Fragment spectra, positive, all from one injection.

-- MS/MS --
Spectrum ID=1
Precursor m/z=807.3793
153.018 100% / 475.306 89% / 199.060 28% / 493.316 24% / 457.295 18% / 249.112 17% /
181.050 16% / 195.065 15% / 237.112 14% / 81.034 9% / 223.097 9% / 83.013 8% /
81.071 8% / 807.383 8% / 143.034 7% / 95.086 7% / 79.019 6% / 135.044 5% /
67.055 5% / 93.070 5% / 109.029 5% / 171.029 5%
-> Low-mass fragments fit 143.034 C6H7O4+, 95.086 C7H11+. Formula: undetermined. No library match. Energy setting: 27.5.

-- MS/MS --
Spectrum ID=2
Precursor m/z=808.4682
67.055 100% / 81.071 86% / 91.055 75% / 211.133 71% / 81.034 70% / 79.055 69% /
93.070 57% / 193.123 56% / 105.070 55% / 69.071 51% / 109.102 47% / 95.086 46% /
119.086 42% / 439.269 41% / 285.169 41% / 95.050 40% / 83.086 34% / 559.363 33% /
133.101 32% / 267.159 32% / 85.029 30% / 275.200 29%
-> Tentative composition C39H70NO16+. Energy setting: 27.5.
Assigned peaks: 67.055: C5H7+; 69.071: C5H9+; 79.055: C6H7+; 81.034: C5H5O+; 81.071: C6H9+; 83.086: C6H11+; 85.029: C4H5O2+; 91.055: C7H7+; 93.070: C7H9+; 95.050: C6H7O+; 95.086: C7H11+; 105.070: C8H9+; 109.102: C8H13+; 119.086: C9H11+; 133.101: C10H13+; 193.123: C12H17O2+; 211.133: C12H19O3+; 267.159: C15H23O4+; 275.200: C18H27O2+; 285.169: C15H25O5+; 439.269: C24H39O7+

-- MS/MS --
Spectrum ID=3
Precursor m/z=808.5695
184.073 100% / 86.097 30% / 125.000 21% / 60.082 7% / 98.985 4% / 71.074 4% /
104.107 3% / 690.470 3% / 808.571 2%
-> Tentatively CCCCCCCCCCCCCCCC(=O)OCC(COP(=O)([O-])OCC[N+](C)(C)C)OC(=O)CCCCCCCC1OOC(CCCCCCCC)O1 or a related isomer (C42H82NO11P, [M+H]+). Class: Glycerophospholipids. Energy setting: 27.5.
Assigned peaks: 60.082: C3H10N+; 86.097: C5H12N+; 125.000: C2H6O4P+; 184.073: C5H15NO4P+; 808.571: C42H83NO11P+ precursor
Candidates for C42H82NO11P [M+H]+, with the chance of each: CCCCCCCCCCCCCCCC(=O)OCC(COP(=O)([O-])OCC[N+](C)(C)C)OC(=O)CCCCCCCC1OOC(CCCCCCCC)O1 0.33; something else 0.67

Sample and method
Organism listed for the study: Syzygium hancei
MS platform: Q Exactive
Project: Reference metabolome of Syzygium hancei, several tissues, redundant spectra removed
